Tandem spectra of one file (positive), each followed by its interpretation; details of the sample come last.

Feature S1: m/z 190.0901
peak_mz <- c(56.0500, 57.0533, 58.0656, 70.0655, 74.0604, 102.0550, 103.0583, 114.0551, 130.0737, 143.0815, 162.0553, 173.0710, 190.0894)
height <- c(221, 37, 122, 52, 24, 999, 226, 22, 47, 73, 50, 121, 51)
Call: Tentatively 2-[3-(carboxymethyl)imidazolidin-1-yl]acetic acid, O=C(O)CN1CCN(CC(=O)O)C1 (C7H12N2O4, [M+H]+). The selected precursor is its M+1 isotope peak. (p = 0.58). RT 0.5 min.

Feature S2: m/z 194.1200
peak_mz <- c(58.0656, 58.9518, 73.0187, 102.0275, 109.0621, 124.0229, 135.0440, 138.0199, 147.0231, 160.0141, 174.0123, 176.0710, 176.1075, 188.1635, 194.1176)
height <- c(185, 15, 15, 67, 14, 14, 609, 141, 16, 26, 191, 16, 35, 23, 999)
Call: Ion C11H16NO2+, likely [M+H]+ of C11H15NO2; structure open. (p = 0.89). RT 0.6 min.
Peaks:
194.1176 C11H16NO2+ (precursor)
176.1075 C11H14NO+ (loss of H2O)
135.0440 C8H7O2+ (loss of C3H9N)
58.0656 C3H8N+
Chance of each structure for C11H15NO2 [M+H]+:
Butyl 4-aminobenzoate, CCCCOC(=O)c1ccc(N)cc1 (0.17)
something else (0.83)

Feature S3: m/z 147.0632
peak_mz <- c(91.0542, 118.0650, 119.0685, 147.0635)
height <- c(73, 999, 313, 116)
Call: Not annotated. RT 0.9 min.

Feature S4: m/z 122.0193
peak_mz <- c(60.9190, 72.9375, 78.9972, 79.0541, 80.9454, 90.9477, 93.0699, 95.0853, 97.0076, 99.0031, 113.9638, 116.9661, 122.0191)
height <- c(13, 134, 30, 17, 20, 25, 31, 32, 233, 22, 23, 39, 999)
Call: Unassigned. RT 2.1 min.

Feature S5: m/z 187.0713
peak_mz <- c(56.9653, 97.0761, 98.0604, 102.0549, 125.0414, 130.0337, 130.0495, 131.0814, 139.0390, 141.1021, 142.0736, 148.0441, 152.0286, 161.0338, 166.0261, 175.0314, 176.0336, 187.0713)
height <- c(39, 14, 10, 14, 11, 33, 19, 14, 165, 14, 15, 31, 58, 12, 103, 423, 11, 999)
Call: Ion formula probably C7H11N2O4+. The call may need more than this one scan. RT 0.5 min.

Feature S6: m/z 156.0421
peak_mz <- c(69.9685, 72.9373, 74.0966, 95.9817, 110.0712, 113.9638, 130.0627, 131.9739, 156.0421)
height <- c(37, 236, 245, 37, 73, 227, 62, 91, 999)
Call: The ion is C8H7NNaO+. Another ion of the same compound would help confirm this. RT 1.6 min.

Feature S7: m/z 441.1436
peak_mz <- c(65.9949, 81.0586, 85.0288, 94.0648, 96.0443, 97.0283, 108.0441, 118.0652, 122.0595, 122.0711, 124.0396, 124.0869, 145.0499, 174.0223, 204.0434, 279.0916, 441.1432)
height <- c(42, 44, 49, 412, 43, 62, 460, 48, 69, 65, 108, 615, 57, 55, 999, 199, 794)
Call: [M+H]+ of C18H24N4O7S, probably Cc1cc(C)nc(NS(=O)(=O)c2ccc(NC3OC(CO)C(O)C(O)C3O)cc2)n1. Class: Benzene and substituted derivatives. (p = 0.71). RT 0.9 min.
Peaks:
441.1432 C18H25N4O7S+ (precursor)
279.0916 C12H15N4O2S+ (piece *Nc1ccc(S(=O)(=O)Nc2nc(C)cc(C)n2)cc1)
174.0223 C6H8NO3S+
124.0869 C6H10N3+ (piece *Nc1nc(C)cc(C)n1)
124.0396 C6H6NO2+
122.0711 C6H8N3+ (piece *Nc1nc(C)cc(C)n1)
122.0595 C7H8NO+
118.0652 C8H8N+
108.0441 C6H6NO+
97.0283 C5H5O2+
96.0443 C5H6NO+
94.0648 C6H8N+
85.0288 C4H5O2+
Chance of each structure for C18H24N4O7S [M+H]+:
Cc1cc(C)nc(NS(=O)(=O)c2ccc(NC3OC(CO)C(O)C(O)C3O)cc2)n1 (0.71)
something else (0.29)

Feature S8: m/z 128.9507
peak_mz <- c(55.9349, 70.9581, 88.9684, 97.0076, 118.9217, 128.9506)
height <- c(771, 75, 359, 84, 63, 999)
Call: Likely inorganic or metal-containing ion. (p = 0.65). RT 2.2 min.

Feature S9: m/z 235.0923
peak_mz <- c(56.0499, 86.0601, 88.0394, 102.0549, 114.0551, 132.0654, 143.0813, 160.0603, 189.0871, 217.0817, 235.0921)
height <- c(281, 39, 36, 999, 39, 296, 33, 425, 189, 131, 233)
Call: [M+H]+ of C8H14N2O6, probably Ethylenediaminetriacetic acid, O=C(O)CNCCN(CC(=O)O)CC(=O)O. Class: Carboxylic acids and derivatives. (p = 0.71). RT 0.9 min.
Peaks:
235.0921 C8H15N2O6+ (precursor)
217.0817 C8H13N2O5+ (loss of H2O)
189.0871 C7H13N2O4+ (loss of CH2O2)
160.0603 C6H10NO4+ (piece *CCN(CC(=O)O)CC(=O)O)
132.0654 C5H10NO3+
102.0549 C4H8NO2+ (piece *CCNCC(=O)O)
56.0499 C3H6N+
Chance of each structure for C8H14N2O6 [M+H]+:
Ethylenediaminetriacetic acid, O=C(O)CNCCN(CC(=O)O)CC(=O)O (0.71)
something else (0.29)

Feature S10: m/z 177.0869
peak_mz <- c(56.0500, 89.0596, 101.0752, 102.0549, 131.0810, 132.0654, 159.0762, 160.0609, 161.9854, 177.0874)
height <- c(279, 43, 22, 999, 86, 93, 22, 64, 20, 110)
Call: [M+H]+ of C6H12N2O4, probably Ethylenediaminediacetic acid, O=C(O)CNCCNCC(=O)O. Class: Carboxylic acids and derivatives. (p = 0.72). RT 0.9 min.
Peaks:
177.0874 C6H13N2O4+ (precursor)
160.0609 C6H10NO4+ (loss of NH3)
132.0654 C5H10NO3+ (loss of CH3NO)
131.0810 C5H11N2O2+ (loss of CH2O2)
102.0549 C4H8NO2+ (piece *CCNCC(=O)O)
89.0596 C4H9O2+ (loss of C2H4N2O2)
56.0500 C3H6N+
Chance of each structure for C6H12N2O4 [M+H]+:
Ethylenediaminediacetic acid, O=C(O)CNCCNCC(=O)O (0.72)
2-[2-aminoethyl(carboxymethyl)amino]acetic acid, NCCN(CC(=O)O)CC(=O)O (0.11)
something else (0.17)

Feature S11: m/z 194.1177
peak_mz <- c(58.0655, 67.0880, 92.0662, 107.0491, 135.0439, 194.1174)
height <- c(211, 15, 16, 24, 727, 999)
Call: Tentatively (4-carboxyphenyl)methyl-trimethylazanium, C[N+](C)(C)Cc1ccc(C(=O)O)cc1 (C11H16NO2, [M]+). (p = 0.58). RT 2.2 min.
Peaks:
194.1174 C11H16NO2+ (precursor)
135.0439 C8H7O2+ (loss of C3H9N)
58.0655 C3H8N+
Chance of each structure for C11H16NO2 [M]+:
(4-carboxyphenyl)methyl-trimethylazanium, C[N+](C)(C)Cc1ccc(C(=O)O)cc1 (0.58)
(3-carboxyphenyl)methyl-trimethylazanium, C[N+](C)(C)Cc1cccc(C(=O)O)c1 (0.06)
something else (0.36)

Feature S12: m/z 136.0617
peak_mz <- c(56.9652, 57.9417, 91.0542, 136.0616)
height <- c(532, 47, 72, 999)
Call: The ion is C5H6N5+. This scan alone may not settle the call. RT 1.0 min.

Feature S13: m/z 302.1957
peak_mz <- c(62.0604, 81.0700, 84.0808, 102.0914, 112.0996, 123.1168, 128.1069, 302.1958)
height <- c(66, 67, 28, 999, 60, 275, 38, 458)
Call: Tentatively CC1(C)CC(OC(=O)CCC(=O)O)CC(C)(C)N1CCO (C15H27NO5, [M+H]+). (p = 0.65). RT 0.6 min.
Peaks:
302.1958 C15H28NO5+ (precursor)
123.1168 C9H15+
102.0914 C5H12NO+
81.0700 C6H9+
62.0604 C2H8NO+
Chance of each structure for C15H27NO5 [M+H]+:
CC1(C)CC(OC(=O)CCC(=O)O)CC(C)(C)N1CCO (0.65)
CC1(C)CC(O)CC(C)(C)N1CCOC(=O)CCC(=O)O (0.05)
CCON1C(C)(C)CC(OC(=O)CCC(=O)O)CC1(C)C (0.04)
CC(O)N1C(C)(C)CC(OC(=O)CCC(=O)O)CC1(C)C (0.03)
something else (0.23)

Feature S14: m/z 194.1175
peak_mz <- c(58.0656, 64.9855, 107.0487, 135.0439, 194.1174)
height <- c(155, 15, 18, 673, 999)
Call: Tentatively (4-carboxyphenyl)methyl-trimethylazanium, C[N+](C)(C)Cc1ccc(C(=O)O)cc1 (C11H16NO2, [M]+). (p = 0.58). RT 1.1 min.
Peaks:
194.1174 C11H16NO2+ (precursor)
135.0439 C8H7O2+ (loss of C3H9N)
58.0656 C3H8N+
Chance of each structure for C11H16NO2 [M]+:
(4-carboxyphenyl)methyl-trimethylazanium, C[N+](C)(C)Cc1ccc(C(=O)O)cc1 (0.58)
(3-carboxyphenyl)methyl-trimethylazanium, C[N+](C)(C)Cc1cccc(C(=O)O)c1 (0.06)
something else (0.36)

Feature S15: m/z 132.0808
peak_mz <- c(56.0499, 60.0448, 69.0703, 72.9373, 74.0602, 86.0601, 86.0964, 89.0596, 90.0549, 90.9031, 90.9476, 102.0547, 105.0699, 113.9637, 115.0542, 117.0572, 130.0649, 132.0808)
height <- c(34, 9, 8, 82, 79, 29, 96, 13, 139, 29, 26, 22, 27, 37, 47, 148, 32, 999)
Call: The ion is C9H10N+. RT 0.9 min.

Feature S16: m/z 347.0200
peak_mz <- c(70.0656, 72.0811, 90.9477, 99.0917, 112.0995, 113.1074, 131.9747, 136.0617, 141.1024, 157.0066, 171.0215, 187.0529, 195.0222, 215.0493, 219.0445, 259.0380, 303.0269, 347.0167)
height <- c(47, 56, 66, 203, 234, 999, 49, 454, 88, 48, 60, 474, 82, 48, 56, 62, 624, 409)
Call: Low-mass fragments fit 141.1024 C7H13N2O+, 136.0617 C5H6N5+, 113.1074 C6H13N2+, 99.0917 C5H11N2+, 72.0811 C4H10N+. RT 0.5 min.

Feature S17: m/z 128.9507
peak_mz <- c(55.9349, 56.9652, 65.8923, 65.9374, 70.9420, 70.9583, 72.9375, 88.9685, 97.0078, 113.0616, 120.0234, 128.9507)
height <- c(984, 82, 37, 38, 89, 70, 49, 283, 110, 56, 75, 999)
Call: Likely inorganic or metal-containing ion. (p = 0.80). RT 1.2 min.

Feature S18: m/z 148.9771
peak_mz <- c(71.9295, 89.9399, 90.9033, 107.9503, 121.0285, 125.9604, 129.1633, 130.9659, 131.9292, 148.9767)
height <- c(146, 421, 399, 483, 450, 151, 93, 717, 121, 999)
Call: Likely inorganic or metal-containing ion. (p = 0.80). RT 1.6 min.

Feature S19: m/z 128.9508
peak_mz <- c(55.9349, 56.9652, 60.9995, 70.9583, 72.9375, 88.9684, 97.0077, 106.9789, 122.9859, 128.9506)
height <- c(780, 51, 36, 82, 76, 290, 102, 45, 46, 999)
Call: Likely inorganic or metal-containing ion. (p = 0.80). RT 1.7 min.

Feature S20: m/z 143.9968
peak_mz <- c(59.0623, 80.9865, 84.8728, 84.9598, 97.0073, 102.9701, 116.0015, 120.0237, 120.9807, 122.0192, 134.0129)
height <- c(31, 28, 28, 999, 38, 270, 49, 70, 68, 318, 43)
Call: Likely inorganic or metal-containing ion. This scan alone may not settle the call. (p = 0.78). RT 1.4 min.

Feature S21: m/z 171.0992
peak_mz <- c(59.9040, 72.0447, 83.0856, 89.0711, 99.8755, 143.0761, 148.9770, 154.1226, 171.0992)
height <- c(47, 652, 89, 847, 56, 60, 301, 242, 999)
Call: Not annotated. RT 1.7 min.

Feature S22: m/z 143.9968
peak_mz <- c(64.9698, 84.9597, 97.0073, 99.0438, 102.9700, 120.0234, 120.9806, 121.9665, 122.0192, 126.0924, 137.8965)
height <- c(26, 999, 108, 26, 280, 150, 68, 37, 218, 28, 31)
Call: Likely inorganic or metal-containing ion. This scan alone may not settle the call. (p = 0.78). RT 1.9 min.

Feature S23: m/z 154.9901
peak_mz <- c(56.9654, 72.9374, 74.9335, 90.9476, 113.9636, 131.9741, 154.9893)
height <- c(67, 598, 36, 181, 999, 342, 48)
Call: Likely inorganic or metal-containing ion. (p = 0.80). RT 1.0 min.

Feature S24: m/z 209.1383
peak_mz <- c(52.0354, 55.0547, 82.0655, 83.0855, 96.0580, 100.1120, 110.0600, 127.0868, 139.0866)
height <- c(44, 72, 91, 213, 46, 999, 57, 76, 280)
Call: The ion is C9H21O5+. Much of the strong signal is not assigned to this ion. RT 1.3 min.

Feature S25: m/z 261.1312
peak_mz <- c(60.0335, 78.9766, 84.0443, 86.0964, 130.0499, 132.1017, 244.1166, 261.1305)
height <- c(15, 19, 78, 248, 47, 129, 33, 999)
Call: Low-mass fragments fit 132.1017 C6H14NO2+, 86.0964 C5H12N+, 84.0443 C4H6NO+. RT 0.8 min.

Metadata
Organism: Mus musculus
Acquired on: Q Exactive
Study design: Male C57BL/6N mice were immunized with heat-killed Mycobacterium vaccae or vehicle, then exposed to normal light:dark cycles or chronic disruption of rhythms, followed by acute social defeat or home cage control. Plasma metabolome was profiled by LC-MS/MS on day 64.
This injection: material: blood plasma; treatment: heat-killed Mycobacterium vaccae immunization; latitude and longitude as deposited: 40.10 N, 107.25 W; social defeat: no (home cage control); time: day 64; setting: normal light:dark cycle; method: C18 reverse phase, positive mode, Q Exactive; strain: C57BL/6N
Data set: ONR Primary - plasma
Keywords: GNPS, sleep, metabolomics
